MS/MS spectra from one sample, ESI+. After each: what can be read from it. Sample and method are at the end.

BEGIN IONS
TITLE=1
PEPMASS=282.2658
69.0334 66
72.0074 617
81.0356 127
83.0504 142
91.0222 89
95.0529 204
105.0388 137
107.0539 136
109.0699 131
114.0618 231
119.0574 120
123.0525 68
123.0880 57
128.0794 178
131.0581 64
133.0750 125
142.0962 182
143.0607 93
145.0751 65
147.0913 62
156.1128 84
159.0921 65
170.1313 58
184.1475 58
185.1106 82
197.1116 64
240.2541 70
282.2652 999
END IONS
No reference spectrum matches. No confident formula. Losses from the precursor: C2H2O to 240.2541. Fragments with one fitting formula: 72.0074 C2H2NO2+, 69.0334 C4H5O+. tR 437 s.

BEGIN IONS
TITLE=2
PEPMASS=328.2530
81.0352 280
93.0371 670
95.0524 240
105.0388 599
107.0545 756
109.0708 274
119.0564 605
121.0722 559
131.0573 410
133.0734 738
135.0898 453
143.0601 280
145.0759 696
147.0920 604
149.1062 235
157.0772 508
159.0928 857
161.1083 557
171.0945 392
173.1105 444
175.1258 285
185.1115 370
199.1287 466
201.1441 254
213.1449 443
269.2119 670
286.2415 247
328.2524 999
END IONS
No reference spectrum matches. No confident formula. Losses from the precursor: C2H2O to 286.2415. tR 439 s.

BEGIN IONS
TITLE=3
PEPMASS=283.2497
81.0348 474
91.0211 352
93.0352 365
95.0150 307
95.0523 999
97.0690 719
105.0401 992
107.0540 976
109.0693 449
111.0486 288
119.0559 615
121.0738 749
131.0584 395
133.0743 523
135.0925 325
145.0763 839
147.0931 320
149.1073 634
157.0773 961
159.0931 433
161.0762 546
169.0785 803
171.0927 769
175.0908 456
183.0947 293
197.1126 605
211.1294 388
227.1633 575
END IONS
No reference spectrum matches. No confident formula. tR 472 s.

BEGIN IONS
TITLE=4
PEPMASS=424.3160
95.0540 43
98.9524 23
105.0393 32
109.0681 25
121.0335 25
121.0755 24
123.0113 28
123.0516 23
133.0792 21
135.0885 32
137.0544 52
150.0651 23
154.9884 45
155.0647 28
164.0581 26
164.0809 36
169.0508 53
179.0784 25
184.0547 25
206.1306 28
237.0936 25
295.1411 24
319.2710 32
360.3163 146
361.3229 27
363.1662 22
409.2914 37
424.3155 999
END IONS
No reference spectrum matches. No confident formula. Fragments with one fitting formula: 169.0508 C9H5N4+. tR 474 s.

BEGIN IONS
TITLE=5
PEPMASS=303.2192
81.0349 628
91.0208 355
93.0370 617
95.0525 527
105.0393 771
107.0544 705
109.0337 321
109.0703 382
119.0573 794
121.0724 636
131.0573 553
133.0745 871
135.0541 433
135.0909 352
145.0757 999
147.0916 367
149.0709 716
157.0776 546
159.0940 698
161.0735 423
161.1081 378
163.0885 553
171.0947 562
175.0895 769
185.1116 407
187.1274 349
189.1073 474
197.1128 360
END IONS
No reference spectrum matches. No confident formula. Fragments with one fitting formula: 145.0757 C9H9N2+. tR 491 s.

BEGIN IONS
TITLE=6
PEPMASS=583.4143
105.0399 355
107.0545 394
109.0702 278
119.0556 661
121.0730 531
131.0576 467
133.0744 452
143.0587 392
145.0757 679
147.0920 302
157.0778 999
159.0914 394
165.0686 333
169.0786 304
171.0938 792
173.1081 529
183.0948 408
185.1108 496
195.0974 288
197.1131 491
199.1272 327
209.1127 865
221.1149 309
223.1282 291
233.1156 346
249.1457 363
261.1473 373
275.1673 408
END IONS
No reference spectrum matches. No confident formula. Fragments with one fitting formula: 145.0757 C9H9N2+. tR 495 s.

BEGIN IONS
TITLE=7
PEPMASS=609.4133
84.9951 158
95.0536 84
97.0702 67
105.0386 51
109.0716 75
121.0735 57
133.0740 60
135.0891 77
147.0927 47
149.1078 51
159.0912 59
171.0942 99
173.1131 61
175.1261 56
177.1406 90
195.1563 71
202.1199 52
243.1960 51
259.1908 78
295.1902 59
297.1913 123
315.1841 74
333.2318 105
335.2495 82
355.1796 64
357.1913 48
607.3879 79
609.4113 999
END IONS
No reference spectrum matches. No confident formula. Fragments with one fitting formula: 149.1078 C9H13N2+. tR 499 s.

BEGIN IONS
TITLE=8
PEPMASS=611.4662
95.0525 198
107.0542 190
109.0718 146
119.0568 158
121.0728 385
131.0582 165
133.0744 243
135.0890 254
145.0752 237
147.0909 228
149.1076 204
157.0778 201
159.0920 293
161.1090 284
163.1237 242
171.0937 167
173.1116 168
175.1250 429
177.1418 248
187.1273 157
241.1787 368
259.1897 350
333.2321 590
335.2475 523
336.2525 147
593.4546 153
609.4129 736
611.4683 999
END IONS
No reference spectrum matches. No confident formula. Losses from the precursor: H2O to 593.4546. Fragments with one fitting formula: 149.1076 C9H13N2+. tR 501 s.

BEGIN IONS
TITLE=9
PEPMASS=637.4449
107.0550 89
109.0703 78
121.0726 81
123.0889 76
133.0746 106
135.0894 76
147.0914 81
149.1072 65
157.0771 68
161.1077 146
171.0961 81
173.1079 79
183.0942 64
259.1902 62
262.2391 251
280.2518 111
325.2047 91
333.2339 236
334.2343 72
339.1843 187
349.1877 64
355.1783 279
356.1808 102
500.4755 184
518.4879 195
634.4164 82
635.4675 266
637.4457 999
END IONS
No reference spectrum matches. No confident formula. Fragments with one fitting formula: 173.1079 C11H13N2+, 161.1077 C10H13N2+, 149.1072 C9H13N2+. tR 534 s.

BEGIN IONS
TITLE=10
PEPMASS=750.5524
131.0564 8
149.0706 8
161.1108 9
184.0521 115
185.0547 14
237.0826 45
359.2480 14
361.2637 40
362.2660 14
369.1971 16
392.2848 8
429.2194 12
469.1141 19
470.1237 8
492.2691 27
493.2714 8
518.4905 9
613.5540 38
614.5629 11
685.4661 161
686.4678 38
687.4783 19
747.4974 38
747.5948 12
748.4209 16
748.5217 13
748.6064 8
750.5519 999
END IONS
Best ion formula, uncertain: C41H77NNaO9+. Another ion of the same compound would help confirm this. tR 555 s.

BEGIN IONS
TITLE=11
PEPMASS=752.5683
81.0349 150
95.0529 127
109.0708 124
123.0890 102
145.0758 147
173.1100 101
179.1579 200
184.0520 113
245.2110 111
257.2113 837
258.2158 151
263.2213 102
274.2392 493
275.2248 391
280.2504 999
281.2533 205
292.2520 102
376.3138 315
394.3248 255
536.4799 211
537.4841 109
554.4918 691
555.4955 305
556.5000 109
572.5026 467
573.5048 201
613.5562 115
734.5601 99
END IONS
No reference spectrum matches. No confident formula. Losses from the precursor: C6H12O6 to 572.5026. Fragments with one fitting formula: 145.0758 C9H9N2+. tR 559 s.

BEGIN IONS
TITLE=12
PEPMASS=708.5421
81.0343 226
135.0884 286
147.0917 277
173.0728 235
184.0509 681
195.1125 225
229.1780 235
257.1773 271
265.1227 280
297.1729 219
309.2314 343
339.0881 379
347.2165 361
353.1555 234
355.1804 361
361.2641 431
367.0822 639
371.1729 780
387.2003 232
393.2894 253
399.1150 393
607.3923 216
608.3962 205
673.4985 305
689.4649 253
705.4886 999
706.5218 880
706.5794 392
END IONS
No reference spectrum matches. No confident formula. tR 569 s.

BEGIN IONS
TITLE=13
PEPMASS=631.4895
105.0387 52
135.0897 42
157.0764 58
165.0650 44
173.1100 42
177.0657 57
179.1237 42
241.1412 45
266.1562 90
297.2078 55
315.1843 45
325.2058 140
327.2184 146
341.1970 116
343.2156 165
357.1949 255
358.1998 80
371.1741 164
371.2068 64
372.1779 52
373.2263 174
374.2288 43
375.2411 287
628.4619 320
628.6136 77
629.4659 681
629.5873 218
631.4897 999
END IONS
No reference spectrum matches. No confident formula. Fragments with one fitting formula: 157.0764 C10H9N2+. tR 571 s.

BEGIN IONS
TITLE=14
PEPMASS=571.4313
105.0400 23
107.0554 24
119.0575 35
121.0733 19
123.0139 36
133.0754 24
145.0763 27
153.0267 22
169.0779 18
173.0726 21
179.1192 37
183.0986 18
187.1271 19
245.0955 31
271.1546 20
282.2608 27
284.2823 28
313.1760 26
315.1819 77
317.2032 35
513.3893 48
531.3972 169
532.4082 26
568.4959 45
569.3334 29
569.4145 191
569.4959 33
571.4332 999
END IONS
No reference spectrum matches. No confident formula. Fragments with one fitting formula: 145.0763 C9H9N2+. tR 587 s.

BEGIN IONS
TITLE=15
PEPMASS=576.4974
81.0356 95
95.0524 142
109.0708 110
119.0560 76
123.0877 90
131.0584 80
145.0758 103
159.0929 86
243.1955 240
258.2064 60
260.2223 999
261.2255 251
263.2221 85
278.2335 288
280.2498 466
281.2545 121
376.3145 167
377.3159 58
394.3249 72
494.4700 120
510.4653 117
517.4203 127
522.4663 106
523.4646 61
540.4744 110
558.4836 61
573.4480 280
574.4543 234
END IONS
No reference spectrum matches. No confident formula. Losses from the precursor: 2 H2O to 540.4744. Fragments with one fitting formula: 145.0758 C9H9N2+. tR 590 s.

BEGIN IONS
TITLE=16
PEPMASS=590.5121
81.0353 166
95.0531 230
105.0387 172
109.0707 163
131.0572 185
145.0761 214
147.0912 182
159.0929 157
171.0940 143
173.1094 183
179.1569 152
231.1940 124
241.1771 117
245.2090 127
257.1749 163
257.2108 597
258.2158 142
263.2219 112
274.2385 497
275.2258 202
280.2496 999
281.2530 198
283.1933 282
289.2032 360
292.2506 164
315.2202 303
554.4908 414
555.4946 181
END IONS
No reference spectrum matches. No confident formula. Losses from the precursor: 2 H2O to 554.4908. Fragments with one fitting formula: 145.0761 C9H9N2+. tR 601 s.

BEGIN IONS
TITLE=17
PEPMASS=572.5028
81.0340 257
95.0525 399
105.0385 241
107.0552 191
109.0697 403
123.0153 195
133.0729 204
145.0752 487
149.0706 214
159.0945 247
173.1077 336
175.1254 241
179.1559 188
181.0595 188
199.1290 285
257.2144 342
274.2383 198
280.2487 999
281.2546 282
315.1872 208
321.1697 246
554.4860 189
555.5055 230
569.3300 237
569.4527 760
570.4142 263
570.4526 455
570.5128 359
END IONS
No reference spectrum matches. No confident formula. Fragments with one fitting formula: 173.1077 C11H13N2+, 81.0340 C5H5O+. tR 604 s.

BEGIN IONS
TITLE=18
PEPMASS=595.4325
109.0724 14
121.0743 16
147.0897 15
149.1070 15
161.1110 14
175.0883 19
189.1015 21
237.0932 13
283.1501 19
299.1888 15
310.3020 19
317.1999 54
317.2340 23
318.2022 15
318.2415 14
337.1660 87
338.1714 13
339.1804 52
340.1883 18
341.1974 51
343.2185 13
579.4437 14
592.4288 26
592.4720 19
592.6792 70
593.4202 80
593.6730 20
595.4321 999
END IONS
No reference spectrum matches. No confident formula. Fragments with one fitting formula: 149.1070 C9H13N2+. tR 606 s.

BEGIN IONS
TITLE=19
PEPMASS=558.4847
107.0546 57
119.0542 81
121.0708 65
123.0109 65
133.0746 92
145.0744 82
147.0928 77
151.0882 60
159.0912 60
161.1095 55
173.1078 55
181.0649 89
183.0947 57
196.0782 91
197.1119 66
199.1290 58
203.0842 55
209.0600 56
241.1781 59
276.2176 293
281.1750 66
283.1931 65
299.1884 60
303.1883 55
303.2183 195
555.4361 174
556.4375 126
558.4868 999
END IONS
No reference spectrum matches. No confident formula. Fragments with one fitting formula: 173.1078 C11H13N2+. tR 617 s.

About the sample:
Organism or sample type: Sarcophyton glaucum
Mass spectrometer: maXis
Sample metadata: material: soft coral, dried; extract: dichloromethane-methanol (1:1); setting: marine, 5-30 m depth; method: C18 reverse phase, ESI positive, maXis
Project: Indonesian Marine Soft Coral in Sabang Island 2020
Keywords: Diterpenoid, Cembrane, Sabang Island
